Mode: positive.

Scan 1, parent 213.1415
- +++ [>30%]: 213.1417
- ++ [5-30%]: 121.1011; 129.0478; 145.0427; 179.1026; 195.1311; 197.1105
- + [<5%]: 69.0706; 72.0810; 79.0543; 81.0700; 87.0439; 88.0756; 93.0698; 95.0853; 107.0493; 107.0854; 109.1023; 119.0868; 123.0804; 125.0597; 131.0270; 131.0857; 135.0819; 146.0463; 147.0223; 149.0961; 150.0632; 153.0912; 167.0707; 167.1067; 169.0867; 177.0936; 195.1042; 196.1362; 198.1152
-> Neutral losses: H2O to 195.1311. Fragments with one fitting formula: 121.1011 C9H13+, 109.1023 C8H13+, 107.0854 C8H11+, 95.0853 C7H11+, 93.0698 C7H9+, 81.0700 C6H9+, 79.0543 C6H7+, 72.0810 C4H10N+. Retention 2.9 min.

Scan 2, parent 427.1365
- +++ [>30%]: 232.0703 [C11H13NaO4+•]; 427.1370 [precursor]
- ++ [5-30%]: 99.0441 [C5H7O2+]; 230.0546 [C11H11NaO4+•]; 231.0627 [C11H12NaO4+ loss of C10H12O4]; 233.0744; 234.0860 [C11H15NaO4+•]
- + [<5%]: 59.0496 [C3H7O+]; 83.0499 [C5H7O+]; 85.0650 [C5H9O+]; 93.0707 [C7H9+]; 95.0500 [C6H7O+]; 95.0864 [C7H11+]; 97.0656 [C6H9O+]; 107.0853 [C8H11+]; 109.0660; 111.0816 [C7H11O+]; 121.0659 [C8H9O+]; 121.1023 [C9H13+]; 123.0818; 125.0611; 125.0977; 127.0767; 127.1130; 133.1025; 135.0823; 141.0928; 143.1085; 149.0978; 151.1136; 153.0930; 163.1136; 165.0929; 167.0698 [C9H11O3+]; 183.1039; 217.0500 [C12H9O4+]
-> C21H24NaO8+; most likely C21H24O8 as [M+Na]+. No structure assigned. A better scan would help confirm this. Retention 2.9 min.

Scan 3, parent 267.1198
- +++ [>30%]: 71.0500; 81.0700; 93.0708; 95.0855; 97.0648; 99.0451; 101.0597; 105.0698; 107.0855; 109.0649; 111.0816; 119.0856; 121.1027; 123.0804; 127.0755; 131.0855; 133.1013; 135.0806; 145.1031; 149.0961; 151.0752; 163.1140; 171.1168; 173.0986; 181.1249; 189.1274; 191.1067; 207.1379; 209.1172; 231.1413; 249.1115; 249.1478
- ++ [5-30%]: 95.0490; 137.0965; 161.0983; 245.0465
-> Fragments with one fitting formula: 137.0965 C9H13O+, 131.0855 C10H11+, 107.0855 C8H11+, 105.0698 C8H9+, 99.0451 C5H7O2+, 95.0855 C7H11+, 93.0708 C7H9+, 81.0700 C6H9+, 71.0500 C4H7O+. Retention 2.9 min.

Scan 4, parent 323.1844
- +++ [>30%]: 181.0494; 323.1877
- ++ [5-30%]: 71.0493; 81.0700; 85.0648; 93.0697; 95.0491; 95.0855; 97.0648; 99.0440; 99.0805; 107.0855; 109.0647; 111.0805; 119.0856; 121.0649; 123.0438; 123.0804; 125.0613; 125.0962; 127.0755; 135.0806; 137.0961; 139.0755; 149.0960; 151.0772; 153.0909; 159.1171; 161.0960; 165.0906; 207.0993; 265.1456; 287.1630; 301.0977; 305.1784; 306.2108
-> Neutral losses: 2 H2O to 287.1630. Fragments with one fitting formula: 159.1171 C12H15+, 119.0856 C9H11+, 107.0855 C8H11+, 95.0855 C7H11+, 93.0697 C7H9+, 81.0700 C6H9+. Retention 2.9 min.

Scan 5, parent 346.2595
- +++ [>30%]: 59.0495 [C3H7O+]; 60.0448; 107.0855 [C8H11+]; 125.0962; 143.1067 [C8H15O2+]
- ++ [5-30%]: 71.0493 [C4H7O+]; 81.0699 [C6H9+]; 85.0648 [C5H9O+]; 93.0698 [C7H9+]; 95.0492 [C6H7O+]; 95.0864 [C7H11+]; 97.1022 [C7H13+]; 99.0440 [C5H7O2+]; 99.0804 [C6H11O+]; 109.0647 [C7H9O+]; 109.1023 [C8H13+]; 119.0855 [C9H11+]; 123.0804; 125.0597 [C7H9O2+]; 127.0755 [C7H11O2+]; 130.1228; 135.0822; 147.1168 [C11H15+ loss of C7H21NO5]; 149.0962 [C10H13O+ loss of C8H23NO4]; 151.0753 [C9H11O2+ loss of C9H25NO3]; 153.0908 [C9H13O2+ loss of C9H23NO3]; 175.1481 [C13H19+ loss of C5H17NO5]; 184.1336 [C10H18NO2+ loss of C8H18O3]; 193.1589; 211.1362; 257.1898 [C18H25O+ loss of H11NO4]; 275.2046; 293.1787; 293.2154; 311.1894; 311.2256
-> Ion formula probably C18H36NO5+. Retention 2.9 min.

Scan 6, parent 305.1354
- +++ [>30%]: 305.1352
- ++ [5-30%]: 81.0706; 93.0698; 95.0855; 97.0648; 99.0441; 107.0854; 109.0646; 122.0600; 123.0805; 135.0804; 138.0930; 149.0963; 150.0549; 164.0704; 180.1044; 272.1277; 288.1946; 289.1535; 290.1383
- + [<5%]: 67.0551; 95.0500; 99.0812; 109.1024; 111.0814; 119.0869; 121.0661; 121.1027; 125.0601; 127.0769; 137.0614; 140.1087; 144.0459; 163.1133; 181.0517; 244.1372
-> C15H22NaO5+; most likely C15H22O5 as [M+Na]+. No structure assigned. Retention 2.9 min.

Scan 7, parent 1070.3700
- +++ [>30%]: 181.0494 [C9H9O4+]
- ++ [5-30%]: 182.0551; 185.0811 [C9H13O4+]; 199.0625 [C12H9NO2+•]; 343.1075 [C18H17NO6+•]
- + [<5%]: 151.0406; 325.0913
-> C48H64NO26+; most likely C48H60O26 as [M+NH4]+. No structure assigned. Class: Lignan glycosides. Retention 2.8 min.

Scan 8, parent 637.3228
- +++ [>30%]: 343.1649 [C19H23N2O4+]; 344.1724
- ++ [5-30%]: 271.1435 [C16H19N2O2+]; 345.1760; 469.2567; 637.3219 [precursor]
- + [<5%]: 512.2394
-> C34H45N4O8+; most likely C17H22N2O4 as [2M+H]+. No structure assigned. Another ion of the same compound would help confirm this. Retention 2.9 min.

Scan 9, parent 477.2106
- +++ [>30%]: 151.0389 [C8H7O3+]; 279.1371 [C19H19O2+ loss of C6H14O7]; 297.1473 [C19H21O3+ loss of C6H12O6]
- ++ [5-30%]: 85.0283 [C4H5O2+]; 99.0440 [C5H7O2+]; 99.0803 [C6H11O+]; 199.0758 [C13H11O2+]; 211.0785; 223.0759 [C15H11O2+]; 237.0910 [C16H13O2+]; 247.0962 [C14H15O4+]; 251.1085; 253.0698 [C12H13O6+]; 261.1271 [C19H17O+]; 275.0906 [C15H15O5+]; 280.1402; 298.1510
- + [<5%]: 81.0698 [C6H9+]; 107.0494 [C7H7O+]; 109.0660; 123.0819; 125.0613; 125.0975; 137.0611; 169.0515; 209.0835; 213.0939; 221.0841; 225.0940; 238.0984; 293.1013; 447.3467
-> C25H33O9+; most likely C25H32O9 as [M+H]+. No structure assigned. A better scan would help confirm this. Retention 2.9 min.

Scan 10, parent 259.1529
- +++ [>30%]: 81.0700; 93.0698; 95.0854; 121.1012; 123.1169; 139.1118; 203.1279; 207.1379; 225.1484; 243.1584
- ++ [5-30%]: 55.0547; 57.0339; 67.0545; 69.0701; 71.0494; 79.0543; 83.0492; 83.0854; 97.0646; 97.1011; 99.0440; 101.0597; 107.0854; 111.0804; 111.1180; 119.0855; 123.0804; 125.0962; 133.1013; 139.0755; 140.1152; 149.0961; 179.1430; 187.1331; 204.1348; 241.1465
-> Neutral losses: C6H10O5 to 97.1011. Candidate ion formulas, none certain: C13H23O5+ (score 0.75, explains 100%). The first would be C13H22O5 as [M+H]+. Under C13H23O5+: assigned ions: 203.1279 C10H19O4+, 187.1331 C10H19O3+, 179.1430 C12H19O+, 149.0961 C10H13O+, 139.1118 C9H15O+, 139.0755 C8H11O2+, 133.1013 C10H13+, 123.1169 C9H15+, 121.1012 C9H13+, 119.0855 C9H11+, 111.1180 C8H15+, 111.0804 C7H11O+, 107.0854 C8H11+, 101.0597 C5H9O2+, 99.0440 C5H7O2+, 97.1011 C7H13+, 97.0646 C6H9O+, 95.0854 C7H11+, 93.0698 C7H9+, 83.0854 C6H11+, 83.0492 C5H7O+, 81.0700 C6H9+, 79.0543 C6H7+, 71.0494 C4H7O+, 69.0701 C5H9+, 67.0545 C5H7+, 57.0339 C3H5O+, 55.0547 C4H7+. Retention 2.9 min.

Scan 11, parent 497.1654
- +++ [>30%]: 151.0389 [C8H7O3+]
- ++ [5-30%]: 152.0422; 153.0545 [C8H9O3+]; 169.0494 [C8H9O4+]; 185.0808 [C9H13O4+]; 295.0800 [C14H15O7+]
- + [<5%]: 81.0335; 125.0597 [C7H9O2+]
-> Tentatively COc1cc(C(=O)OCC2OC(Oc3cc(OC)c(OC)c(OC)c3)C(O)C(O)C2O)ccc1O or a related isomer (C23H28O12, [M+H]+). Class: Tannins. Retention 2.8 min.
Chance of each structure for C23H28O12 [M+H]+: 42% COc1cc(C(=O)OCC2OC(Oc3cc(OC)c(OC)c(OC)c3)C(O)C(O)C2O)ccc1O | 58% other

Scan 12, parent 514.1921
- +++ [>30%]: 151.0389 [C8H7O3+]
- ++ [5-30%]: 125.0597 [C7H9O2+]; 152.0423; 153.0546 [C8H9O3+]; 169.0494 [C8H9O4+]; 185.0809 [C9H13O4+]; 209.1535 [C13H21O2+]; 295.0801 [C14H15O7+]; 313.0907 [C14H17O8+]
- + [<5%]: 81.0335; 133.1011; 191.1431 [C13H19O+]
-> Tentatively COc1cc(C(=O)OCC2OC(Oc3cc(OC)c(OC)c(OC)c3)C(O)C(O)C2O)ccc1O or a related isomer (C23H28O12, [M+NH4]+). Retention 2.9 min.
Chance of each structure for C23H28O12 [M+NH4]+: 30% COc1cc(C(=O)OCC2OC(Oc3cc(OC)c(OC)c(OC)c3)C(O)C(O)C2O)ccc1O | 70% other

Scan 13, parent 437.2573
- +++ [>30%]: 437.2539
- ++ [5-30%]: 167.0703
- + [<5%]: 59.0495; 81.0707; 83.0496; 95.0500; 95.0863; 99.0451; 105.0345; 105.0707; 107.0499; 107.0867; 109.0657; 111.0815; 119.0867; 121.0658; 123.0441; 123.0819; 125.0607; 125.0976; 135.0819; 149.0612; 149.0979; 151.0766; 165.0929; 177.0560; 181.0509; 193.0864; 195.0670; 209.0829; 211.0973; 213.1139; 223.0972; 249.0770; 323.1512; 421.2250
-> Fragments with one fitting formula: 125.0607 C7H9O2+, 121.0658 C8H9O+, 111.0815 C7H11O+, 109.0657 C7H9O+, 107.0867 C8H11+, 107.0499 C7H7O+, 105.0707 C8H9+, 99.0451 C5H7O2+, 95.0863 C7H11+, 95.0500 C6H7O+, 83.0496 C5H7O+, 81.0707 C6H9+, 59.0495 C3H7O+. Retention 2.9 min.

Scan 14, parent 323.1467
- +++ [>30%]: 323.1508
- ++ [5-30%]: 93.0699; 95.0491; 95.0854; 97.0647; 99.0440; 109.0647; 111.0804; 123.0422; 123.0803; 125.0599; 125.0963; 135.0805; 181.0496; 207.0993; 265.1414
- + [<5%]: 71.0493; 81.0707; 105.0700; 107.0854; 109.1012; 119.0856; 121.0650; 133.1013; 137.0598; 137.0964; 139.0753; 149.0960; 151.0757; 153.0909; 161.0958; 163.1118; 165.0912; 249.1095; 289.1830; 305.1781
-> Neutral losses: C6H10O5 to 161.0958. Fragments with one fitting formula: 133.1013 C10H13+, 119.0856 C9H11+, 109.1012 C8H13+, 107.0854 C8H11+, 105.0700 C8H9+, 95.0854 C7H11+, 93.0699 C7H9+, 81.0707 C6H9+. Candidate ion formulas, none certain: C15H24NaO6+ (score 0.10, explains 96%). Retention 2.9 min.

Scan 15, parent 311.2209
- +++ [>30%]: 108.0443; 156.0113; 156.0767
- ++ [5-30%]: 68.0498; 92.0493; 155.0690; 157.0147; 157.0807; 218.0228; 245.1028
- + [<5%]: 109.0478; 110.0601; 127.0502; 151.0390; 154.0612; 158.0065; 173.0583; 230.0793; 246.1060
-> Ion formula probably C18H31O4+. A better scan would help confirm this. Retention 2.9 min.

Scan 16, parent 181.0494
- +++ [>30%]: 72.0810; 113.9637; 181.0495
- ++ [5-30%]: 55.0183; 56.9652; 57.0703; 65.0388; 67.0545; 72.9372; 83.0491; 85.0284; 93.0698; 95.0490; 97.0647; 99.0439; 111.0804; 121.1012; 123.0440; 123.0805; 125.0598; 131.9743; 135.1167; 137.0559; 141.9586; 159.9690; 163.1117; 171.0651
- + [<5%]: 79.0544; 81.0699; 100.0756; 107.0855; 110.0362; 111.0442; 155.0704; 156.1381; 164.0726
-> The ion is C9H9O4+. Retention 2.9 min.

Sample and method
Organism: Homo sapiens
Acquired on: Q Exactive
Preparation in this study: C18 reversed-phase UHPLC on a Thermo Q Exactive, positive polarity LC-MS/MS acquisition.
Method: C18 RP-UHPLC, positive mode, Q Exactive
Material: feces
Study: ONR HumanStudy
Tags: Sleep
Accession: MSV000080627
